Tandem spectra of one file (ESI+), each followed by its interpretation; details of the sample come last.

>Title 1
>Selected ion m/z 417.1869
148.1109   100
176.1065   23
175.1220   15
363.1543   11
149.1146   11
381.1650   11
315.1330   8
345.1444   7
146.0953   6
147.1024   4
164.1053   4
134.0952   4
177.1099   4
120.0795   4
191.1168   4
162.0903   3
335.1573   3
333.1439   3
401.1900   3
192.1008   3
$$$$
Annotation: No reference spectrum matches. Candidate ion formulas, none certain: C18H29N2O9+ (94% of fragment height). Mass differences fit 2 H2O to 381.1650, 3 H2O to 363.1543. Fragments with one fitting formula: 148.1109 C10H14N+, 146.0953 C10H12N+. Elutes at 46 s.

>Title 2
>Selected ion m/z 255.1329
148.1112   100 <C10H14N+>
175.1221   24 <C11H15N2+ (CH4O4 lost)>
120.0801   13 <C8H10N+>
133.0877   12 <C9H11N+•>
158.0956   12 <C11H12N+ (CH7NO4 lost)>
84.0807   9 <C5H10N+>
134.0945   7 <C9H12N+>
149.1135   7
163.1215   7 <C10H15N2+ (C2H4O4 lost)>
176.1085   6
132.0782   5
147.1033   5
146.0940   5
160.0991   5
94.0648   4
118.0629   3
96.0801   3
146.0606   3
148.0758   3
122.0596   3
$$$$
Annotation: Ion C12H19N2O4+, likely [M+H]+ of C12H18N2O4; structure open. Elutes at 50 s.
Possible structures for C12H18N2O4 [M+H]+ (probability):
- pyrraline, NC(CCCCn1c(C=O)ccc1CO)C(=O)O: 0.30
- not listed: 0.70

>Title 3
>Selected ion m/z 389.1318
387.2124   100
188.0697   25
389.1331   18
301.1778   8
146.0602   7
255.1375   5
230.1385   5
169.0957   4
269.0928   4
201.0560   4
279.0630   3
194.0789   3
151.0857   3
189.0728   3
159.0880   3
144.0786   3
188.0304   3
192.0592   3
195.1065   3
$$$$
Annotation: Best ion formula, uncertain: C17H22N2NaO7+. This ion alone may not settle the call. Much of the strong signal is not assigned to this ion. Elutes at 56 s.

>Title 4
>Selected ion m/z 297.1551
132.0797   100 <C9H10N+>
192.1008   62 <C11H14NO2+>
219.1119   21 <C12H15N2O2+ (CH6N2O2 lost)>
159.0905   16 <C10H11N2+>
160.0751   14 <C10H10NO+>
279.1430   10 <C13H19N4O3+ (H2O lost)>
133.0834   9
177.1022   8 <C10H13N2O+>
297.1550   7 <precursor>
117.0562   7
193.1033   6
205.0971   6 <C11H13N2O2+ (C2H8N2O2 lost)>
234.1218   6 <C12H16N3O2+ (CH5NO2 lost)>
188.0679   5
128.0710   4
262.1190   3
120.0783   3
202.0951   3
$$$$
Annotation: Best ion formula, uncertain: C13H21N4O4+. Elutes at 57 s.
Possible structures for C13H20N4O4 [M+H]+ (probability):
- COC(=O)C(CCCNC(=N)N)n1c(C=O)ccc1CO (in silico): 0.15
- not listed: 0.85

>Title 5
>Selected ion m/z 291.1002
145.0309   100 <C6H9O2S+>
84.0434   28 <C4H6NO+>
146.0335   12
99.0255   10 <C5H7S+>
130.0494   10 <C5H8NO3+>
147.0369   6
289.1556   5
182.0624   4 <C9H12NOS+>
73.0091   4 <C3H5S+>
155.1217   3
116.0504   3
$$$$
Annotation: Tentatively CC=CSCC(NC(=O)CCC(N)C(=O)O)C(=O)O (C11H18N2O5S, [M+H]+). Class: Carboxylic acids and derivatives. Elutes at 63 s.
Possible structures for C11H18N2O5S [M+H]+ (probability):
- CC=CSCC(NC(=O)CCC(N)C(=O)O)C(=O)O: 0.62
- not listed: 0.38

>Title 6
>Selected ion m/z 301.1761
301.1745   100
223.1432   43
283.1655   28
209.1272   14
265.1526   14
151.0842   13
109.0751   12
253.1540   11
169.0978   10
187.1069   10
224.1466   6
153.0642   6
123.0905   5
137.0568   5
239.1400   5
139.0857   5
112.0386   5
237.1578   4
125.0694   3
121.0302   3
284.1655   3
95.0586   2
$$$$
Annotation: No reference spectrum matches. Candidate ion formulas, none certain: C14H25N2O5+ (82% of fragment height). Top candidate: [M+H]+ of C14H24N2O5. Assuming C14H25N2O5+: assigned ions: 283.1655 C14H23N2O4+, 265.1526 C14H21N2O3+, 253.1540 C13H21N2O3+, 237.1578 C13H21N2O2+, 223.1432 C12H19N2O2+, 209.1272 C11H17N2O2+, 187.1069 C8H15N2O3+, 153.0642 C7H9N2O2+, 139.0857 C7H11N2O+, 125.0694 C6H9N2O+, 123.0905 C7H11N2+, 112.0386 C5H6NO2+, 109.0751 C6H9N2+, 95.0586 C5H7N2+. Mass differences fit H2O to 283.1655, 2 H2O to 265.1526. Elutes at 63 s.

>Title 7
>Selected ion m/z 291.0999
145.0305   100 <C6H9O2S+>
84.0432   24 <C4H6NO+>
130.0499   11 <C5H8NO3+>
162.0559   9
99.0250   7 <C5H7S+>
116.0502   5
73.0097   5 <C3H5S+>
146.0358   5
131.0503   3
228.0679   3
$$$$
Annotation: Tentatively CC=CSCC(NC(=O)CCC(N)C(=O)O)C(=O)O (C11H18N2O5S, [M+H]+). Class: Carboxylic acids and derivatives. Elutes at 65 s.
Possible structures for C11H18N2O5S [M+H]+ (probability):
- CC=CSCC(NC(=O)CCC(N)C(=O)O)C(=O)O: 0.64
- not listed: 0.36

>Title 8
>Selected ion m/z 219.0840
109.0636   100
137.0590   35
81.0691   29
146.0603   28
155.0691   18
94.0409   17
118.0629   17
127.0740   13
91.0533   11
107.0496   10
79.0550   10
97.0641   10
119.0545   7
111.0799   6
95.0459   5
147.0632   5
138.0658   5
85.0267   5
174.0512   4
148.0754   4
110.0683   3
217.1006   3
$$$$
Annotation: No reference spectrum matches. Candidate ion formulas, none certain: C10H13F2O3+ (78% of fragment height). Fragments with one fitting formula: 107.0496 C7H7O+, 91.0533 C7H7+, 81.0691 C6H9+, 79.0550 C6H7+. Elutes at 66 s.

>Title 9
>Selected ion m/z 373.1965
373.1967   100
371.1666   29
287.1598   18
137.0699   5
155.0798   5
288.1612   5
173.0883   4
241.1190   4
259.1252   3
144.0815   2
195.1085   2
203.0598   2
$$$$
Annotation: Best ion formula, uncertain: C17H29N2O7+. This ion alone may not settle the call. Elutes at 75 s.

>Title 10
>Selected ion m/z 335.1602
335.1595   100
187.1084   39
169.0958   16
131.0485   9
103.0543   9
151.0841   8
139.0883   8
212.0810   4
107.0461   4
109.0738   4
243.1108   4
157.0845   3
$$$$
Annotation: Best ion formula, uncertain: C17H23N2O5+. A better scan would help confirm this. Elutes at 86 s.

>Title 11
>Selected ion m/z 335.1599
335.1595   100 <precursor>
257.1268   41 <C15H17N2O2+ (C2H6O3 lost)>
317.1513   38
299.1386   20 <C17H19N2O3+ (2 H2O lost)>
243.1113   16 <C14H15N2O2+ (C3H8O3 lost)>
287.1401   14
169.0959   13 <C8H13N2O2+>
151.0850   12 <C8H11N2O+>
103.0538   10 <C8H7+>
131.0480   10 <C9H7O+>
109.0744   9 <C6H9N2+>
107.0498   8 <C7H7O+>
258.1297   8
318.1515   6
244.1191   5 <C14H16N2O2+•>
273.1212   5 <C15H17N2O3+ (C2H6O2 lost)>
271.1455   5
147.0443   5 <C9H7O2+>
139.0852   4 <C7H11N2O+>
187.1074   4 <C8H15N2O3+>
300.1399   3
123.0899   3 <C7H11N2+>
$$$$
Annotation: Best ion formula, uncertain: C17H23N2O5+. Elutes at 93 s.

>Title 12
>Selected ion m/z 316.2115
216.1217   100 <C10H18NO4+>
159.0645   38 <C7H11O4+>
316.2109   28 <precursor>
176.0908   18 <C7H14NO4+>
115.0376   14 <C5H7O3+>
217.1262   10
99.0420   8
102.0907   6 <C5H12NO+>
85.0634   5 <C5H9O+>
144.0652   5 <C6H10NO3+>
84.0800   4
140.0679   4
126.0521   3
123.1169   3
$$$$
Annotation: Tentatively COC(=O)CCC(=O)OCCN1C(C)(C)CC(O)CC1(C)C (C16H29NO5, [M+H]+). Elutes at 94 s.
Possible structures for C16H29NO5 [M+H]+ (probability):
- COC(=O)CCC(=O)OCCN1C(C)(C)CC(O)CC1(C)C: 0.65
- C=C(CC(=O)OC)OOCCN1C(C)(C)CC(O)CC1(C)C: 0.06
- COC(=O)CCC(=O)OCCN1C(C)(C)CCC(O)C1(C)C: 0.03
- not listed: 0.26

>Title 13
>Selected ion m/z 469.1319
293.0998   100
294.1025   17
469.1339   15 <precursor>
467.1938   6
295.1075   6
141.0179   5 <C6H5O4+>
144.0765   4
305.1333   3
$$$$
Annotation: Best ion formula, uncertain: C19H26NaO12+. Elutes at 96 s.

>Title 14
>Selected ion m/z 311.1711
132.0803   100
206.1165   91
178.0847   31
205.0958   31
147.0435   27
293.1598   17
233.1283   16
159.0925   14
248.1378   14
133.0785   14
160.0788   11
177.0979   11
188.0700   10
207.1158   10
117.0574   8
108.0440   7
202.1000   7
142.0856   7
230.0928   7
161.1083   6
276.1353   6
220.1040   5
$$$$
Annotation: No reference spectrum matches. Candidate ion formulas, none certain: C14H23N4O4+ (77% of fragment height). Mass differences fit H2O to 293.1598. Fragments with one fitting formula: 132.0803 C9H10N+. Elutes at 122 s.

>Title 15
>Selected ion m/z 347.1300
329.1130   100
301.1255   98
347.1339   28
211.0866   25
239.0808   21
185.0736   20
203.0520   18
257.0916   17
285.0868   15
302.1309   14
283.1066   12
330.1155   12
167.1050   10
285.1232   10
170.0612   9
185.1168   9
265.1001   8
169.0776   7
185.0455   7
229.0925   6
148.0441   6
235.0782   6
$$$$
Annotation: Best ion formula, uncertain: C13H24NaO9+. A better scan would help confirm this. Much of the strong signal is not assigned to this ion. Elutes at 127 s.

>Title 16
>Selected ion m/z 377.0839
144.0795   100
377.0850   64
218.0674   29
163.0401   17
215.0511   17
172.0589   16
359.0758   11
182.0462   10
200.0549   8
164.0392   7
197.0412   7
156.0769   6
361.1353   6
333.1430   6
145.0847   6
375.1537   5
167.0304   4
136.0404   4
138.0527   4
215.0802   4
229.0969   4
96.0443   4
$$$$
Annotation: Ion formula C16H18NaO9+; adduct and structure open. Elutes at 127 s.

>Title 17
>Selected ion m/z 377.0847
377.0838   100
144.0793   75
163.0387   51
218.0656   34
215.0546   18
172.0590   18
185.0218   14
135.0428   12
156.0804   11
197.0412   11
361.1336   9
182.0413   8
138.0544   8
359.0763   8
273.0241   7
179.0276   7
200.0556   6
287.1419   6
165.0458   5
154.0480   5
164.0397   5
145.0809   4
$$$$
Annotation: Ion formula C16H18NaO9+; adduct and structure open. Elutes at 128 s.

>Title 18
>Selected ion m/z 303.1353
195.0919   100 <C13H11N2+>
285.1214   37 <C16H17N2O3+ (H2O lost)>
196.0961   20
208.0967   15 <C11H14NO3+ (C5H5NO lost)>
137.0588   13 <C8H9O2+>
207.0862   11 <C11H13NO3+•>
303.1331   11 <precursor>
225.0996   9 <C14H13N2O+ (C2H6O3 lost)>
286.1234   8
206.0766   7
221.1120   6
147.0412   5
254.1036   5
$$$$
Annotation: Tentatively Aspergillspin B, OCC(O)C(O)CC(O)c1nccc2c1[nH]c1ccccc12 (C16H18N2O4, [M+H]+). Class: Harmala alkaloids. Elutes at 138 s.
Possible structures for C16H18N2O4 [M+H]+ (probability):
- Aspergillspin B, OCC(O)C(O)CC(O)c1nccc2c1[nH]c1ccccc12: 0.61
- not listed: 0.39

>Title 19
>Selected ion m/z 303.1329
195.0910   100 <C13H11N2+>
285.1225   33 <C16H17N2O3+ (H2O lost)>
196.0950   14
207.0910   9 <C14H11N2+ (C2H8O4 lost)>
206.0843   5
286.1256   5
224.0936   4
267.1120   4
225.0988   4
303.1339   3 <precursor>
221.1047   3
$$$$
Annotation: Tentatively Aspergillspin B, OCC(O)C(O)CC(O)c1nccc2c1[nH]c1ccccc12 (C16H18N2O4, [M+H]+). Class: Harmala alkaloids. Elutes at 140 s.
Possible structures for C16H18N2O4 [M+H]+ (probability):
- Aspergillspin B, OCC(O)C(O)CC(O)c1nccc2c1[nH]c1ccccc12: 0.63
- not listed: 0.37

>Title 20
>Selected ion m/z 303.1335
195.0910   100 <C13H11N2+>
285.1231   34 <C16H17N2O3+ (H2O lost)>
196.0939   16
207.0910   12 <C14H11N2+ (C2H8O4 lost)>
303.1326   7 <precursor>
225.1003   6 <C14H13N2O+ (C2H6O3 lost)>
206.0844   6
286.1262   4
224.0938   4
182.0839   4
267.1119   3
$$$$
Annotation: Tentatively Aspergillspin B, OCC(O)C(O)CC(O)c1nccc2c1[nH]c1ccccc12 (C16H18N2O4, [M+H]+). Class: Harmala alkaloids. Elutes at 141 s.
Possible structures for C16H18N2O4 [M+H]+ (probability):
- Aspergillspin B, OCC(O)C(O)CC(O)c1nccc2c1[nH]c1ccccc12: 0.63
- not listed: 0.37

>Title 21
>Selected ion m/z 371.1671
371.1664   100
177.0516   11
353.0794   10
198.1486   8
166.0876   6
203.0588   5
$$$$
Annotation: Ion formula C16H28NaO8+; adduct and structure open. A better scan would help confirm this. Elutes at 152 s.

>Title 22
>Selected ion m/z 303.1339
195.0905   100 <C13H11N2+>
285.1232   34 <C16H17N2O3+ (H2O lost)>
196.0949   14
303.1357   11 <precursor>
206.0833   8
286.1240   8
207.0872   7
208.0976   6
195.0566   6
224.0932   5
285.0841   5
225.0993   5 <C14H13N2O+ (C2H6O3 lost)>
137.0604   5
197.0725   4
$$$$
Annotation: Tentatively Aspergillspin B, OCC(O)C(O)CC(O)c1nccc2c1[nH]c1ccccc12 (C16H18N2O4, [M+H]+). Class: Harmala alkaloids. Elutes at 153 s.
Possible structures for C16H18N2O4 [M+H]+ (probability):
- Aspergillspin B, OCC(O)C(O)CC(O)c1nccc2c1[nH]c1ccccc12: 0.62
- not listed: 0.38

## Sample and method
Source given for the study: food metagenome
Mass spectrometer: maXis
Study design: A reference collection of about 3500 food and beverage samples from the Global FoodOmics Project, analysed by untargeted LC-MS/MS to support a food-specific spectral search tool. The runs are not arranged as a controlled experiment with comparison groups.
This injection: extract: ethanol; method: C18 RP-UHPLC, Bruker maXis Impact Q-TOF, positive mode LC-MS/MS; material: food and beverage
Study: Global Foodomics dataset 3500
